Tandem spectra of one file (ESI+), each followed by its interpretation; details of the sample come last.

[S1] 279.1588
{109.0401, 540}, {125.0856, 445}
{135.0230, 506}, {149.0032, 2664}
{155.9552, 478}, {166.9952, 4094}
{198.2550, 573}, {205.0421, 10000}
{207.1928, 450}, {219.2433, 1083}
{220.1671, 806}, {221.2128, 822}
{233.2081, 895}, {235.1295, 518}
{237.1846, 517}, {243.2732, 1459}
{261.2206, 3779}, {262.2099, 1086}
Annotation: Composition C16H23O4+; not identified further. This scan alone may not settle the call. Some main peaks are unassigned, so the spectrum may be mixed. tR 78.4 min.

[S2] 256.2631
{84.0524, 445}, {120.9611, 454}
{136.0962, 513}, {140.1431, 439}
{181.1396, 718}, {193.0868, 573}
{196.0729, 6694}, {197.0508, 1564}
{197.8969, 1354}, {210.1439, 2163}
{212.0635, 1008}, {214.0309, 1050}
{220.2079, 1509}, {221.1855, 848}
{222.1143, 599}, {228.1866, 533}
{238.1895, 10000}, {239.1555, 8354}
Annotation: Best ion formula, uncertain: C16H34NO+. Some main peaks are unassigned, so the spectrum may be mixed. tR 79.1 min.

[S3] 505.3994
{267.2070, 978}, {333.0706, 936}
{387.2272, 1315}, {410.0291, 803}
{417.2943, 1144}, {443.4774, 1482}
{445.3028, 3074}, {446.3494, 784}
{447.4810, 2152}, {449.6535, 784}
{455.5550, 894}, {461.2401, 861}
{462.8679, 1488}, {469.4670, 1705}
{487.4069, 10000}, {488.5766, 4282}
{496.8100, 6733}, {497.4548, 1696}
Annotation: Best ion formula, uncertain: C30H53N2O4+. This scan alone may not settle the call. Some main peaks are unassigned, so the spectrum may be mixed. tR 79.3 min.

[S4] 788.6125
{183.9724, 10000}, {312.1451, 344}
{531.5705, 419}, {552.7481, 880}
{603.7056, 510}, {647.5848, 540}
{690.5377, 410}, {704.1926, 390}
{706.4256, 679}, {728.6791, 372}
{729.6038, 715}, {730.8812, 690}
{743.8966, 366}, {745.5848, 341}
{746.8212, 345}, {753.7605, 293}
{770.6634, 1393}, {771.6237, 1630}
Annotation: Best ion formula, uncertain: C44H87NO8P+. This scan alone may not settle the call. Some main peaks are unassigned, so the spectrum may be mixed. tR 79.4 min.

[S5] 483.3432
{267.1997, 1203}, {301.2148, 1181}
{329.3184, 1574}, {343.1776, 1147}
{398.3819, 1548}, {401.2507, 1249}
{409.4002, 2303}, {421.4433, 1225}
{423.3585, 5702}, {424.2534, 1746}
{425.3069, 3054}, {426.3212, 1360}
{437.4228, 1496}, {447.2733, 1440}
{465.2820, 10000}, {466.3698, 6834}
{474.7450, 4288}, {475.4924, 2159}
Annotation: Best ion formula, uncertain: C29H48NaO4+. This ion alone may not settle the call. tR 79.7 min.

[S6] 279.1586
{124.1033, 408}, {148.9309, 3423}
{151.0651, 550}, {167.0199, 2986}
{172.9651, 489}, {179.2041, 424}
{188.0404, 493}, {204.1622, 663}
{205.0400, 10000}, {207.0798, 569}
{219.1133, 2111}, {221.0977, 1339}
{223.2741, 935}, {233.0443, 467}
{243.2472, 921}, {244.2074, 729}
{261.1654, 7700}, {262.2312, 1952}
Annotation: Best ion formula, uncertain: C16H23O4+. This scan alone may not settle the call. Some main peaks are unassigned, so the spectrum may be mixed. tR 79.4 min.

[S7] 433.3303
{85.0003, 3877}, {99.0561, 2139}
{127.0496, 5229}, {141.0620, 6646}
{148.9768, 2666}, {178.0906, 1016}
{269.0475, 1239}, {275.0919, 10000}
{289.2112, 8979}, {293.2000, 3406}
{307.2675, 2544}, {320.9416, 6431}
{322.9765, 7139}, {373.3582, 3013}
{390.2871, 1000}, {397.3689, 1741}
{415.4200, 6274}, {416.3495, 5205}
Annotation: Best ion formula, uncertain: C27H45O4+. This scan alone may not settle the call. Some main peaks are unassigned, so the spectrum may be mixed. tR 78.7 min.

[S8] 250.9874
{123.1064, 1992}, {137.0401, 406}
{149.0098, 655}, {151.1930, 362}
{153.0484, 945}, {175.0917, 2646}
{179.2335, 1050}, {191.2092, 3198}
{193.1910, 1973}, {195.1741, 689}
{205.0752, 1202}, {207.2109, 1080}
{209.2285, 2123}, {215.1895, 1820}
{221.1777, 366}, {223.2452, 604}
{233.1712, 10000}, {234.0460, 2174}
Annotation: Reads as inorganic or metal-containing ion. This scan alone may not settle the call. Confidence 0.78. tR 78.8 min.

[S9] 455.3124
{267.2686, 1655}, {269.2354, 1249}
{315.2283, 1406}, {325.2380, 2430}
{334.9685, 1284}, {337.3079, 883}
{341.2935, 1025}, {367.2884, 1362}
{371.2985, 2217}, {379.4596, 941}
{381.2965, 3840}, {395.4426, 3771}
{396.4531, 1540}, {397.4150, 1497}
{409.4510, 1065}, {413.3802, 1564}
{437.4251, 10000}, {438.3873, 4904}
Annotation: Best ion formula, uncertain: C27H44NaO4+. This ion alone may not settle the call. tR 79.5 min.

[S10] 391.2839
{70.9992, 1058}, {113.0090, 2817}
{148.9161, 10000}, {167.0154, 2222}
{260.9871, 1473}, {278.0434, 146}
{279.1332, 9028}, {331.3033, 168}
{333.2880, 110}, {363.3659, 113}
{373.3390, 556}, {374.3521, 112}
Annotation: Best ion formula, uncertain: C24H39O4+. This scan alone may not settle the call. Some main peaks are unassigned, so the spectrum may be mixed. tR 78.9 min.

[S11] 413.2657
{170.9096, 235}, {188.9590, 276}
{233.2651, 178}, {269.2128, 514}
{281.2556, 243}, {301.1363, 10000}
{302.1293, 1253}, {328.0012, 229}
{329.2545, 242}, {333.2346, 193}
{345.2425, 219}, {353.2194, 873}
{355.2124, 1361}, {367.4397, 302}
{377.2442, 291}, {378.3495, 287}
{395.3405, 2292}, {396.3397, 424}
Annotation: Best ion formula, uncertain: C24H38NaO4+. This scan alone may not settle the call. Some main peaks are unassigned, so the spectrum may be mixed. tR 78.9 min.

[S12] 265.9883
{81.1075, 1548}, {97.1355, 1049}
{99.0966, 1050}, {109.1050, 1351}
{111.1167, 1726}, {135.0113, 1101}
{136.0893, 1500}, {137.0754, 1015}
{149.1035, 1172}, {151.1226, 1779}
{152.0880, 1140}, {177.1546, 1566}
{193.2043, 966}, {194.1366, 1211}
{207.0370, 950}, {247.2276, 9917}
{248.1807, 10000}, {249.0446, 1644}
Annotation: Reads as inorganic or metal-containing ion. This scan alone may not settle the call. Confidence 0.78. tR 79.8 min.

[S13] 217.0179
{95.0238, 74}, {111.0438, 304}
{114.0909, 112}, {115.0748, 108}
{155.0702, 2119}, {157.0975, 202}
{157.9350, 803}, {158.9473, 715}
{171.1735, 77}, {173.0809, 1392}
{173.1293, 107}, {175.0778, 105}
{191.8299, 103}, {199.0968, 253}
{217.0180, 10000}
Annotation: Low-mass fragments fit 111.0438 C6H7O2+. Formula: undetermined. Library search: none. tR 78.9 min.

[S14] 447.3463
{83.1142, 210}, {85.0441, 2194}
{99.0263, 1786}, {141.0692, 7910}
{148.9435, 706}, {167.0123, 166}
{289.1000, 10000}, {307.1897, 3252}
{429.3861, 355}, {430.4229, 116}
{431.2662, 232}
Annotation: Likely formula C28H46O4 ([M+H]+, ion C28H47O4+). Some main peaks are unassigned, so the spectrum may be mixed. tR 78.9 min.

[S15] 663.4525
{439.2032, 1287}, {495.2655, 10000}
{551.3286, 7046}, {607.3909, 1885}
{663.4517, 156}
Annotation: [M+H]+ of C42H63O4P; best candidate, uncertain: Tris(2,4-di-tert-butylphenyl)phosphate, CC(C)(C)c1ccc(OP(=O)(Oc2ccc(C(C)(C)C)cc2C(C)(C)C)Oc2ccc(C(C)(C)C)cc2C(C)(C)C)c(C(C)(C)C)c1. Class: Organic phosphoric acids and derivatives. Confidence 0.54. tR 79.6 min.
Peak formulas, by exact mass: 439.2032 = C26H32O4P+; 495.2655 = C30H40O4P+ (C12H24 lost); 551.3286 = C34H48O4P+ (C8H16 lost); 607.3909 = C38H56O4P+ (C4H8 lost); 663.4517 = C42H64O4P+ (precursor)
Ranked candidates for C42H63O4P [M+H]+: Tris(2,4-di-tert-butylphenyl)phosphate, CC(C)(C)c1ccc(OP(=O)(Oc2ccc(C(C)(C)C)cc2C(C)(C)C)Oc2ccc(C(C)(C)C)cc2C(C)(C)C)c(C(C)(C)C)c1 54%; tris(3,5-ditert-butylphenyl) phosphate, CC(C)(C)c1cc(OP(=O)(Oc2cc(C(C)(C)C)cc(C(C)(C)C)c2)Oc2cc(C(C)(C)C)cc(C(C)(C)C)c2)cc(C(C)(C)C)c1 4%; other 42%

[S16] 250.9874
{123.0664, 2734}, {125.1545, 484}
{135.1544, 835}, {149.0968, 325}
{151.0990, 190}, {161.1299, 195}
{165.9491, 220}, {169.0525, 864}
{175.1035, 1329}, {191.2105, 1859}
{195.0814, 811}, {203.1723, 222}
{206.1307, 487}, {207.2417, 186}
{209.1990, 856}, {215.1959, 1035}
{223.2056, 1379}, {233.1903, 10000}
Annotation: Reads as inorganic or metal-containing ion. This scan alone may not settle the call. Confidence 0.78. tR 79.8 min.

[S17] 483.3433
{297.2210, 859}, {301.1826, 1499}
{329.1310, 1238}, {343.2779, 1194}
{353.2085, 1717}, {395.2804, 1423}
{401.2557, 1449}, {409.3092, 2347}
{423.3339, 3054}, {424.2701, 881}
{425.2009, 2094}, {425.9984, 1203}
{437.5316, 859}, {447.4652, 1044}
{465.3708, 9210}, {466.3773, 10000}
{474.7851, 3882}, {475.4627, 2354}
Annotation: Best ion formula, uncertain: C29H48NaO4+. This scan alone may not settle the call. tR 78.6 min.

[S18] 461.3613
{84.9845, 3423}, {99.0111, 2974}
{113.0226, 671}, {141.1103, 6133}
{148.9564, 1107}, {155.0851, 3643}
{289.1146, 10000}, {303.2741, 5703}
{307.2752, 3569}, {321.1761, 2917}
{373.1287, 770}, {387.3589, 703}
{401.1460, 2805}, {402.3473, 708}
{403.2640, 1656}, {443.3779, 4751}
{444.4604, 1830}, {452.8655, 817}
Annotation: Best ion formula, uncertain: C29H49O4+. This scan alone may not settle the call. Some main peaks are unassigned, so the spectrum may be mixed. tR 79.1 min.

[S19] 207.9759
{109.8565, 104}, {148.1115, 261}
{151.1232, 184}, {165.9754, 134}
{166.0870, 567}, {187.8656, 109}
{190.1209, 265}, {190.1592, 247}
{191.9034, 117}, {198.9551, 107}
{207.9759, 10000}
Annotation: Formula: undetermined. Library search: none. tR 79.5 min.

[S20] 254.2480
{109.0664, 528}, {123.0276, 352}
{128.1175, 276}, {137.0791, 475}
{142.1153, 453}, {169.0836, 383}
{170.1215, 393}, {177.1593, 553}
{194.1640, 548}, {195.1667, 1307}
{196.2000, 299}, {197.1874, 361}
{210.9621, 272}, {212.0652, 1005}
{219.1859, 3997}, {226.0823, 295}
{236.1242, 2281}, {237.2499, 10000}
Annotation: Composition C16H32NO+; not identified further. This scan alone may not settle the call. Some main peaks are unassigned, so the spectrum may be mixed. tR 78.4 min.

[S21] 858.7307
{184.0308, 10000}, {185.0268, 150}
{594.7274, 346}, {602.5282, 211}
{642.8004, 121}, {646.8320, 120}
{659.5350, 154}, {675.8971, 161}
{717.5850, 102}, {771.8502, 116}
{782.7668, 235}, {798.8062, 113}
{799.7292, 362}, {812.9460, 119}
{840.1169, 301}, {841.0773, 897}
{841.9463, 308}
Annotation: A weak lead: PC O-42:1, C50H100NO7P, [M+H]+. This ion alone may not settle the call. Confidence 0.68. tR 79.2 min.

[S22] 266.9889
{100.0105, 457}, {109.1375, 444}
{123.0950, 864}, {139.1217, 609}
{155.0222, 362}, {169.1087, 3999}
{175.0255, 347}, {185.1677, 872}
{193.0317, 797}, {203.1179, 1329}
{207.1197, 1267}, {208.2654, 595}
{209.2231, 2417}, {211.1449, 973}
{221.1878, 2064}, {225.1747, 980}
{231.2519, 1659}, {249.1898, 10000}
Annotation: Reads as inorganic or metal-containing ion. This scan alone may not settle the call. Confidence 0.78. tR 79.0 min.

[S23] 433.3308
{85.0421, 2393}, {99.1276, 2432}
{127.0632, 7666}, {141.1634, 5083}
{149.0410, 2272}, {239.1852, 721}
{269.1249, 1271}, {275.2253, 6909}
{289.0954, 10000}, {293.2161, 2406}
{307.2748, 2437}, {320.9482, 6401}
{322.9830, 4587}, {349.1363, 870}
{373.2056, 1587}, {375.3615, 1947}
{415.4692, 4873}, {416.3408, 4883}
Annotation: Best ion formula, uncertain: C27H45O4+. This scan alone may not settle the call. Some main peaks are unassigned, so the spectrum may be mixed. tR 79.7 min.

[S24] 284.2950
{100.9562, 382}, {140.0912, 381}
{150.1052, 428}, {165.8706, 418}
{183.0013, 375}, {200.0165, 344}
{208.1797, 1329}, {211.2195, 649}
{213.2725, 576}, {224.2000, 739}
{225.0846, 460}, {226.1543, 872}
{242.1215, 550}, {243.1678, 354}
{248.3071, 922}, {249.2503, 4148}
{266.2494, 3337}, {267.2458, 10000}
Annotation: Best ion formula, uncertain: C18H38NO+. Some main peaks are unassigned, so the spectrum may be mixed. tR 79.4 min.

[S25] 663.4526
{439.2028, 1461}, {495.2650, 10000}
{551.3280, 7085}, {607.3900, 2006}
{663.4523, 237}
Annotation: [M+H]+ of C42H63O4P; best candidate, uncertain: Tris(2,4-di-tert-butylphenyl)phosphate, CC(C)(C)c1ccc(OP(=O)(Oc2ccc(C(C)(C)C)cc2C(C)(C)C)Oc2ccc(C(C)(C)C)cc2C(C)(C)C)c(C(C)(C)C)c1. Class: Organic phosphoric acids and derivatives. Confidence 0.54. tR 78.6 min.
Peak formulas, by exact mass: 439.2028 = C26H32O4P+; 495.2650 = C30H40O4P+ (C12H24 lost); 551.3280 = C34H48O4P+ (C8H16 lost); 607.3900 = C38H56O4P+ (C4H8 lost); 663.4523 = C42H64O4P+ (precursor)
Ranked candidates for C42H63O4P [M+H]+: Tris(2,4-di-tert-butylphenyl)phosphate, CC(C)(C)c1ccc(OP(=O)(Oc2ccc(C(C)(C)C)cc2C(C)(C)C)Oc2ccc(C(C)(C)C)cc2C(C)(C)C)c(C(C)(C)C)c1 54%; tris(3,5-ditert-butylphenyl) phosphate, CC(C)(C)c1cc(OP(=O)(Oc2cc(C(C)(C)C)cc(C(C)(C)C)c2)Oc2cc(C(C)(C)C)cc(C(C)(C)C)c2)cc(C(C)(C)C)c1 4%; other 42%

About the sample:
Sample origin: Homo sapiens
Acquired on: LTQ Orbitrap Velos
Preparation in this study: MPLEx chloroform/methanol extraction; lipid (organic) phase dried and analysed by LC-MS/MS in positive mode on an LTQ Orbitrap Velos.
Treatment: MERS-CoV expressing RFP infection
Time: 12 hours
Material: Calu-3 2B4 cells
Method: lipidomics, positive mode
Dataset: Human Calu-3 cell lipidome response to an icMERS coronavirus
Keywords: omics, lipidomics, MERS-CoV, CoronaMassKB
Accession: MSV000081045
